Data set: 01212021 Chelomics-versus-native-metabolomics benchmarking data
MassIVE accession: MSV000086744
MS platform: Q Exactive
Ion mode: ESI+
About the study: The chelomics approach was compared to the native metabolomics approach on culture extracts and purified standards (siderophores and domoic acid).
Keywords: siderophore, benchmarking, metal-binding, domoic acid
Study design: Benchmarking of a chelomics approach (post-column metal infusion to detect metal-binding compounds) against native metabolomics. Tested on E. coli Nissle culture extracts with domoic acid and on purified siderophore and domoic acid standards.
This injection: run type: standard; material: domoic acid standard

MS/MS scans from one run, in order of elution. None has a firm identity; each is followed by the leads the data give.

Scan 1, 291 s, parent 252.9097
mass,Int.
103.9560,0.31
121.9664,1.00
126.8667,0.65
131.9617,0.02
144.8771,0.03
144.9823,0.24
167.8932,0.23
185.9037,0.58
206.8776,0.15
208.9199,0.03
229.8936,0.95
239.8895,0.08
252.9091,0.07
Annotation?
Reads as inorganic or metal-containing ion. Confidence 0.80.

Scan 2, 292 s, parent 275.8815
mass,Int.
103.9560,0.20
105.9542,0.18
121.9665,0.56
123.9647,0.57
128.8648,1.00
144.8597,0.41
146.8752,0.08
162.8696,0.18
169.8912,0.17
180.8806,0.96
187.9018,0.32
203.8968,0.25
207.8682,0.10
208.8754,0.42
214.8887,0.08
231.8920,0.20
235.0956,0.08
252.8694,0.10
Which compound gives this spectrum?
Reads as inorganic or metal-containing ion. Confidence 0.80.

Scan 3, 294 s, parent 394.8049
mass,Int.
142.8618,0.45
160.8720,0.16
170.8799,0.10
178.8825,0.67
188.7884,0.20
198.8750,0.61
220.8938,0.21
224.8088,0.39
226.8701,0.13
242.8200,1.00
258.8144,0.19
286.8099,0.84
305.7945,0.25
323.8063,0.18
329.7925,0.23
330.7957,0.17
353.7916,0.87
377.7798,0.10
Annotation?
Reads as inorganic or metal-containing ion. Confidence 0.80.

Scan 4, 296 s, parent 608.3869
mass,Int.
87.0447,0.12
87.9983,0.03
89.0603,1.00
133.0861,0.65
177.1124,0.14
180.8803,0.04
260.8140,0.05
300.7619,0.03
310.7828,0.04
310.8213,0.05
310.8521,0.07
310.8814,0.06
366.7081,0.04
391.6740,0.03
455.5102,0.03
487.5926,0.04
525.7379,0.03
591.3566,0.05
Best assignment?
Tentatively HO-PEG13-OH, OCCOCCOCCOCCOCCOCCOCCOCCOCCOCCOCCOCCOCCO or a related isomer (C26H54O14, [M+NH4]+). This scan alone may not settle the call. Confidence 0.66.
Peaks:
- m/z 591.3566 C26H55O14+ loss of NH3
- m/z 177.1124 C8H17O4+
- m/z 133.0861 C6H13O3+
- m/z 89.0603 C4H9O2+
- m/z 87.0447 C4H7O2+
Structure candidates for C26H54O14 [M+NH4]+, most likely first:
- HO-PEG13-OH, OCCOCCOCCOCCOCCOCCOCCOCCOCCOCCOCCOCCOCCO 37%
- none of these 63%

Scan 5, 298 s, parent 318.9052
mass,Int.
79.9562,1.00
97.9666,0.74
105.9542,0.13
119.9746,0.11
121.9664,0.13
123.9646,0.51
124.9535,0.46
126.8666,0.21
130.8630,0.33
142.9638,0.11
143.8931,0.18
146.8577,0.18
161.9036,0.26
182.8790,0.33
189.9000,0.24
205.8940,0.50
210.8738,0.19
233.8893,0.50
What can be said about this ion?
Reads as inorganic or metal-containing ion. Confidence 0.80.

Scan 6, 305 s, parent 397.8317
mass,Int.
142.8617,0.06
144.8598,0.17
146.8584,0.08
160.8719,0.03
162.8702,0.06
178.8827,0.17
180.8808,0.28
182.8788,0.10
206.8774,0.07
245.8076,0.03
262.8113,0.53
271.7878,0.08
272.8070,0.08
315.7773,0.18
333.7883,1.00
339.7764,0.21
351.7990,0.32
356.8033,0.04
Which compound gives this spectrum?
Reads as inorganic or metal-containing ion. Confidence 0.80.

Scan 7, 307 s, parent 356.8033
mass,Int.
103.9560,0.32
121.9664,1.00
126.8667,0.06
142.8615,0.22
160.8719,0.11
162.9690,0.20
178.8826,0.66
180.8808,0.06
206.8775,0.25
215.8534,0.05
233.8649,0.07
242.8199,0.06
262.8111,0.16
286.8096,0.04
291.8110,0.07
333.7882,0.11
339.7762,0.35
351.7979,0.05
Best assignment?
Reads as inorganic or metal-containing ion. Confidence 0.80.

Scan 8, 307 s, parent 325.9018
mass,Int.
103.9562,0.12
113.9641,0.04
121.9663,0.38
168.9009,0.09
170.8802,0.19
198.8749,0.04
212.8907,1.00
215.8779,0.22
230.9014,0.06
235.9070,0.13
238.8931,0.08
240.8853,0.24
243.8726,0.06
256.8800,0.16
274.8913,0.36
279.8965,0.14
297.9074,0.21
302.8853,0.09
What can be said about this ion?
Reads as inorganic or metal-containing ion. Confidence 0.80.

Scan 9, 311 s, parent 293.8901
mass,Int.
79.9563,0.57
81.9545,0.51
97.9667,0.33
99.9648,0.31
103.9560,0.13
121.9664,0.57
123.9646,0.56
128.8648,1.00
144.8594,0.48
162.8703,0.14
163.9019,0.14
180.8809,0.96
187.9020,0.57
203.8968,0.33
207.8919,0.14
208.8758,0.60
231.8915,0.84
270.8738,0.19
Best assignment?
Reads as inorganic or metal-containing ion. Confidence 0.80.

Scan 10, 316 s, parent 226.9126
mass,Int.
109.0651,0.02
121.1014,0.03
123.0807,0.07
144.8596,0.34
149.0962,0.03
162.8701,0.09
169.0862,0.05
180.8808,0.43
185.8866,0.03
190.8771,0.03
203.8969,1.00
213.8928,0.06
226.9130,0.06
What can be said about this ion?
Reads as inorganic or metal-containing ion. Confidence 0.80.

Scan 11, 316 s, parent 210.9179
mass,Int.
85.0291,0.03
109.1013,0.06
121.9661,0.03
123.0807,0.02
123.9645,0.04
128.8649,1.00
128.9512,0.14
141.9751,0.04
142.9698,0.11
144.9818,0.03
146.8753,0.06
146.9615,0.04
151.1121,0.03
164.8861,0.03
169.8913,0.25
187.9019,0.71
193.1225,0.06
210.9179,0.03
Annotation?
Reads as inorganic or metal-containing ion. Confidence 0.80.

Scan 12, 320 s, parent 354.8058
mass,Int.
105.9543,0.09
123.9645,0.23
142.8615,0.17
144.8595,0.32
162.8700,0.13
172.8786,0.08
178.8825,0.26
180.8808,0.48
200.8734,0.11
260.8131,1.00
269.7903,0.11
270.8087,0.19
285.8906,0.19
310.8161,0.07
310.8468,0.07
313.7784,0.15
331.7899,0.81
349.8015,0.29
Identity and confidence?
Reads as inorganic or metal-containing ion. Confidence 0.80.

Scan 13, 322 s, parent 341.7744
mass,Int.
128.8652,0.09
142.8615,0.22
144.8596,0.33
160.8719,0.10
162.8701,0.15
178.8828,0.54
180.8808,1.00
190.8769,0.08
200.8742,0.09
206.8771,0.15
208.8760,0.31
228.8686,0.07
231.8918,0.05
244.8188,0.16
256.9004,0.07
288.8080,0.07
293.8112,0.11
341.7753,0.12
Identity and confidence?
Reads as inorganic or metal-containing ion. Confidence 0.80.

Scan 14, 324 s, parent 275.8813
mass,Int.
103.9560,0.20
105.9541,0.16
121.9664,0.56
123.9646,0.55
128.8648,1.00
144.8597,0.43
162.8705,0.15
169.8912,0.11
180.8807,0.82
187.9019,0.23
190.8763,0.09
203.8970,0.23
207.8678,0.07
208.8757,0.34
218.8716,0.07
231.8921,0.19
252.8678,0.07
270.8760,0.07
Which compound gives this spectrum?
Reads as inorganic or metal-containing ion. Confidence 0.80.

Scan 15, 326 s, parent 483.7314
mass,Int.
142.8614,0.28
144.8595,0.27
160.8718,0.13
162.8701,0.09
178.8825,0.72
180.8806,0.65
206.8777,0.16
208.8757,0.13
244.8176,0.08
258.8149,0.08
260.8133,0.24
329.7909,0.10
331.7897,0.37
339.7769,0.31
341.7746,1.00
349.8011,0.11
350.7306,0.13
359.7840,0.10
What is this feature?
Reads as inorganic or metal-containing ion. Confidence 0.80.

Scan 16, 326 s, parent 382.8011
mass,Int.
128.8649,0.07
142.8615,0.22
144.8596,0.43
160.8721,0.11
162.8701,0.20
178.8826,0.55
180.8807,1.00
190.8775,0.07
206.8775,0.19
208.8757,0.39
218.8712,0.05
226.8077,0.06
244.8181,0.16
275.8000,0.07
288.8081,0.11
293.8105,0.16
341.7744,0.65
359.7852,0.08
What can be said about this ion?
Reads as inorganic or metal-containing ion. Confidence 0.80.

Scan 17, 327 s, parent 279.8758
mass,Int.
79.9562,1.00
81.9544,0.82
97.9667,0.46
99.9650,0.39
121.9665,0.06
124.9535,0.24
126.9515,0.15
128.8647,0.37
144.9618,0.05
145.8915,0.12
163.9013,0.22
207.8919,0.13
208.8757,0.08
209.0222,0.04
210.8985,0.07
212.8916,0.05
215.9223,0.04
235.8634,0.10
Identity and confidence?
Reads as inorganic or metal-containing ion. Confidence 0.65.

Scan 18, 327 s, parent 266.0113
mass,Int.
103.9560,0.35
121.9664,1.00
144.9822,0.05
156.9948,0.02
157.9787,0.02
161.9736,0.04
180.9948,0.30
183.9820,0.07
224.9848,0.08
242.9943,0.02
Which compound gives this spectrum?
Reads as inorganic or metal-containing ion. Confidence 0.80.

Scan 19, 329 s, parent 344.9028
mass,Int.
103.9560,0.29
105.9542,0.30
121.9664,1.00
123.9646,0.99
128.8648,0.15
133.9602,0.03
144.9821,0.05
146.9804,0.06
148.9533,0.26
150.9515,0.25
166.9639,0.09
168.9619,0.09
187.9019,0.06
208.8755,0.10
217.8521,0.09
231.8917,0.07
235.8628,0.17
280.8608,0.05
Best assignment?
Reads as inorganic or metal-containing ion. Confidence 0.80.

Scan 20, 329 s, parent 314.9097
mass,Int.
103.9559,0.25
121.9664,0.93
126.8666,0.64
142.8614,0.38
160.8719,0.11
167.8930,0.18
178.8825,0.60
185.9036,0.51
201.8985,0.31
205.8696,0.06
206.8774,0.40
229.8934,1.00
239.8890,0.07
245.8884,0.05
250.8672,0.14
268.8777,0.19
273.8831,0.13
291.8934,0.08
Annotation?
Reads as inorganic or metal-containing ion. Confidence 0.80.

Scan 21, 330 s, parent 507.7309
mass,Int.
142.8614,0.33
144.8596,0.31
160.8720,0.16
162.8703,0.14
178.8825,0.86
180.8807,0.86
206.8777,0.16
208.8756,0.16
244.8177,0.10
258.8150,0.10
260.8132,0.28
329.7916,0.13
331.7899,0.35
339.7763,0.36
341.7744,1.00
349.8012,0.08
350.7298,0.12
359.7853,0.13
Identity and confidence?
Reads as inorganic or metal-containing ion. Confidence 0.80.

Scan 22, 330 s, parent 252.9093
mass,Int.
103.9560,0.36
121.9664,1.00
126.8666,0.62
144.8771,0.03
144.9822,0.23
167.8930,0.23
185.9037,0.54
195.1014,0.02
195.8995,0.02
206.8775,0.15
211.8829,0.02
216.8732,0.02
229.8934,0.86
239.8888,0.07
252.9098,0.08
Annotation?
Reads as inorganic or metal-containing ion. Confidence 0.80.

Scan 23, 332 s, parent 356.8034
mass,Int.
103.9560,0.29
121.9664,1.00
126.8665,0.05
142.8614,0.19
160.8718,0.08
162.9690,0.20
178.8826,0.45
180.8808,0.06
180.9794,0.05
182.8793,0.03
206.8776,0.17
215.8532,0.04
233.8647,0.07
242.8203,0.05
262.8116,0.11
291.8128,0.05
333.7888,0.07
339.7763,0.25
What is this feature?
Reads as inorganic or metal-containing ion. Confidence 0.80.

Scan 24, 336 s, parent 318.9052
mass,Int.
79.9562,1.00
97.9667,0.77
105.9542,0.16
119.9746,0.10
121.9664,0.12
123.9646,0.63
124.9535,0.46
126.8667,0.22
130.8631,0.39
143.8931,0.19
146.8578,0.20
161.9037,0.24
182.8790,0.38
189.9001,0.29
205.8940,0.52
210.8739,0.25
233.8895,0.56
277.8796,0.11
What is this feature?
Reads as inorganic or metal-containing ion. Confidence 0.80.

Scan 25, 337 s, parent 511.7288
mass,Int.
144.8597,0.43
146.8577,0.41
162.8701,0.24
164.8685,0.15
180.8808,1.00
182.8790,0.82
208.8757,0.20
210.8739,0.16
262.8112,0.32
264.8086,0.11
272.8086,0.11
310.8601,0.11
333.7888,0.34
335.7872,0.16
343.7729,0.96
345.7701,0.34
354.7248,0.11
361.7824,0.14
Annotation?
Reads as inorganic or metal-containing ion. Confidence 0.80.
